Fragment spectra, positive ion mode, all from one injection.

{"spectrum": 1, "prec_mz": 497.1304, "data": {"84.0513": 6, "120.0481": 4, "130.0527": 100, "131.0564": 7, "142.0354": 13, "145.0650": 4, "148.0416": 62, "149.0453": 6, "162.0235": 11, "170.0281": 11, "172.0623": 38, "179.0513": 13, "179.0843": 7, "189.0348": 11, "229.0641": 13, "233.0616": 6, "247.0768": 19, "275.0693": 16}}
Main product ions: 275.0693 C10H15N2O5S+, 229.0641 C9H13N2O3S+, 142.0354 C2H8NO6+. Likely formula C20H24N4O9S ([M+H]+, ion C20H25N4O9S+). Likely class: Carboxylic acids and derivatives. tR 200 s.
Structure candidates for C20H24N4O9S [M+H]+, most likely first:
- CC(=O)NC(CCC(=O)NC(CSC(=O)c1ccccc1NC=O)C(=O)NCC(=O)O)C(=O)O (in silico), p=0.10
- other, p=0.90

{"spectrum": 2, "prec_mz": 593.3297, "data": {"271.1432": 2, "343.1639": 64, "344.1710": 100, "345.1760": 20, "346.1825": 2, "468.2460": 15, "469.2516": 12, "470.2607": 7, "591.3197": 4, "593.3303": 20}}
Likely formula C33H44N4O6 ([M+H]+, ion C33H45N4O6+). tR 276 s.

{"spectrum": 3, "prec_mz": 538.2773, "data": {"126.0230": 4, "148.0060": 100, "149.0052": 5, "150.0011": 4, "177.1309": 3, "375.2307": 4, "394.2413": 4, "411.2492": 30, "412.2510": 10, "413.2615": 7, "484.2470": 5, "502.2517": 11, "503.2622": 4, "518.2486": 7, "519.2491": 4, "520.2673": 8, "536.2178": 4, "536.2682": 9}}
Fragment formulas: 148.0060 C4H6NO3S+, 126.0230 C2H8NO3S+. Likely Taurocholic acid, CC(CCC(=O)NCCS(=O)(=O)O)C1CCC2C3C(O)CC4CC(O)CCC4(C)C3CC(O)C12C or a close isomer (C26H45NO7S, [M+Na]+). Likely class: Steroids and steroid derivatives. tR 253 s.
Structure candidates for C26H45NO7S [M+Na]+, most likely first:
- taurohyocholic acid, CC(CCC(=O)NCCS(=O)(=O)O)C1CCC2C3C(O)C(O)C4CC(O)CCC4(C)C3CCC12C, p=0.16
- Taurocholic acid, CC(CCC(=O)NCCS(=O)(=O)O)C1CCC2C3C(O)CC4CC(O)CCC4(C)C3CC(O)C12C, p=0.12
- CC(CCC(=O)NCCS(=O)(=O)O)C1CCC2C3CC(O)C4CC(O)CCC4(C)C3CC(O)C12C, p=0.04
- CC(CCC(=O)NCCS(=O)(=O)O)C1CCC2C3C(O)CC4CC(O)CCC4(C)C3C(O)CC12C, p=0.03
- other, p=0.65

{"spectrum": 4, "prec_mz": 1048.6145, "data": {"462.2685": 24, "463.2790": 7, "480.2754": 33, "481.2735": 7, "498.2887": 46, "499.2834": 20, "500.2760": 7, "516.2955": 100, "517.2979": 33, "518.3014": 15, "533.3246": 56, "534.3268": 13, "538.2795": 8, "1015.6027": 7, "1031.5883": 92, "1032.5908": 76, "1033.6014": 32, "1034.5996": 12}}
Best ion formula, uncertain: C52H94N3O14S2+. Another ion of the same compound would help confirm this. tR 263 s.

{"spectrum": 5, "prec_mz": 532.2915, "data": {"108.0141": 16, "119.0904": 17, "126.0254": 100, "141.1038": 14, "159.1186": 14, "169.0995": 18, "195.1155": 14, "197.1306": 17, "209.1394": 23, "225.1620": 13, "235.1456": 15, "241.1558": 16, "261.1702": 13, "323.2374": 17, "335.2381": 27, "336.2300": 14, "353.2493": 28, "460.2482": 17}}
Composition C26H46NO8S+; not identified further. This scan alone may not settle the call. tR 223 s.

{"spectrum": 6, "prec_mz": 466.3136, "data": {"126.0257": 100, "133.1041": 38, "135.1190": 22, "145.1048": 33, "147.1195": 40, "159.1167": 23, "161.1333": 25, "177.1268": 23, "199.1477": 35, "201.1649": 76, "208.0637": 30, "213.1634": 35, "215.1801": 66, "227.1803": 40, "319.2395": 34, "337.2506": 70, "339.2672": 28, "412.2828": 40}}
Main product ions: 227.1803 C17H23+, 215.1801 C16H23+, 201.1649 C15H21+. Best ion formula, uncertain: C26H44NO6+. tR 299 s.

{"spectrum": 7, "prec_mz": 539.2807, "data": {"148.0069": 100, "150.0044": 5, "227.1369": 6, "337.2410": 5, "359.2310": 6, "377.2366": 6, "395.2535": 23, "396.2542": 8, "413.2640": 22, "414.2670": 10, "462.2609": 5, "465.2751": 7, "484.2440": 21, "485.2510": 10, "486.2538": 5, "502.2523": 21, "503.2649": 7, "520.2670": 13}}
Best ion formula, uncertain: C26H45NNaO7S+. What was isolated is the M+1 isotope of that ion. tR 274 s.

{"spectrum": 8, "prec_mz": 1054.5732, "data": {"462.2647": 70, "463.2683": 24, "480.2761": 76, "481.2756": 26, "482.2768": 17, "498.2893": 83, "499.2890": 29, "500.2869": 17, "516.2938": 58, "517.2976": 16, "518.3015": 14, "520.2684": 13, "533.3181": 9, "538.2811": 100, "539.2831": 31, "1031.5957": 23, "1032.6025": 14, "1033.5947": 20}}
Composition C52H90N2NaO14S2+; not identified further. What was isolated is the M+1 isotope of that ion. tR 278 s.

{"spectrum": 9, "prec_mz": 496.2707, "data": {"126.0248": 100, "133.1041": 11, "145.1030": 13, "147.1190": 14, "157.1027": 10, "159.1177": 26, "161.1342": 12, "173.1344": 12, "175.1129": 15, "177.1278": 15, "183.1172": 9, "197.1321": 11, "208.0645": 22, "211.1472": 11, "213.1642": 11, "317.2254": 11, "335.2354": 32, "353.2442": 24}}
Best ion formula, uncertain: C26H42NO6S+. Another ion of the same compound would help confirm this. tR 255 s.

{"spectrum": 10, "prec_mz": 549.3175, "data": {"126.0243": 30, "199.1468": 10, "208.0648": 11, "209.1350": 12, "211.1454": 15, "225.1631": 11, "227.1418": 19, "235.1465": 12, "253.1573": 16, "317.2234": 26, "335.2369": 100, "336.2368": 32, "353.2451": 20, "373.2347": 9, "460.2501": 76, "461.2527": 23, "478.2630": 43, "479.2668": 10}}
Likely formula C26H45NO8S ([M+NH4]+, ion C26H49N2O8S+). Likely class: Steroids and steroid derivatives. This scan alone may not settle the call. tR 230 s.
Structure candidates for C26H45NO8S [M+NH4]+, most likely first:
- CC(CCC(=O)NCCS(=O)(=O)O)C1CCC2C3C(O)CC4C(O)C(O)CCC4(C)C3CC(O)C12C, p=0.07
- CC(CCC(=O)NCCS(=O)(=O)O)C1CCC2(O)C3C(O)CC4CC(O)CC(O)C4(C)C3CCC12C, p=0.04
- other, p=0.89

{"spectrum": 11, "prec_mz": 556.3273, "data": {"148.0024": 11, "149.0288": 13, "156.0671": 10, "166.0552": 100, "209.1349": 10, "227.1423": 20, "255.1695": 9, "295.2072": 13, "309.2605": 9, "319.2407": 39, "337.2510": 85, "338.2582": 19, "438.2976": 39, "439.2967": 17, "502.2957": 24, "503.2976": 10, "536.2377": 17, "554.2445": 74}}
Best ion formula, uncertain: C29H50NO7S+. This scan alone may not settle the call. tR 285 s.

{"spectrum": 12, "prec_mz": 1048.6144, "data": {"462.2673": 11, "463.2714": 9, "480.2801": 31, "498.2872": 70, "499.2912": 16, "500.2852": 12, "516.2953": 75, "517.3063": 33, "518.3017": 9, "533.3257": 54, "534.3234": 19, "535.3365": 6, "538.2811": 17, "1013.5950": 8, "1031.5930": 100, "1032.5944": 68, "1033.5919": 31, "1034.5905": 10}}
Precursor loses NH3 to 1031.5930. Best ion formula, uncertain: C52H94N3O14S2+. Another ion of the same compound would help confirm this. tR 269 s.

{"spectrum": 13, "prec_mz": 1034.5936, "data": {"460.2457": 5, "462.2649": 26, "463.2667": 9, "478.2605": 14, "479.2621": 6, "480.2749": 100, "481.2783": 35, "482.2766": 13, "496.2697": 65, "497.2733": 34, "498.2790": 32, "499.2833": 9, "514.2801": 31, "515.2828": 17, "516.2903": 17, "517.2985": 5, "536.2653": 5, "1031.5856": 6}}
Best ion formula, uncertain: C46H92N5O16S2+. Another ion of the same compound would help confirm this. tR 256 s.

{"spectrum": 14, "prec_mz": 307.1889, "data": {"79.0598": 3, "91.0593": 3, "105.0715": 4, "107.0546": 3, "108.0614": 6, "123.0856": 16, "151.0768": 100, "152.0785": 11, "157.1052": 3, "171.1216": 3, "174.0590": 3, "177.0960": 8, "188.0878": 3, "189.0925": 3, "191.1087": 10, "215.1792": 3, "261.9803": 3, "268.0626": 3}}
Best ion formula, uncertain: C18H27O4+. This scan alone may not settle the call. tR 285 s.

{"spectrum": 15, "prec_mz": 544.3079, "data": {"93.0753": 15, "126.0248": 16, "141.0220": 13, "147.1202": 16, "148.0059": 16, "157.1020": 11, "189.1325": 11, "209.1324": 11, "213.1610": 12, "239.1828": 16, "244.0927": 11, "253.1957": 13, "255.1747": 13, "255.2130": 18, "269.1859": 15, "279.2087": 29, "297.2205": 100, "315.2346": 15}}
Small ions: 157.1020 C12H13+. Formula: undetermined. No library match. tR 230 s.

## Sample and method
Organism: Mus musculus
MS platform: maXis 4G
Sample: extract: methanol-water (7:3); material: gallbladder; treatment: PLT bile acid gavage
Project: Bile acids gavage experiment
Keywords: bile acids, mice
Repository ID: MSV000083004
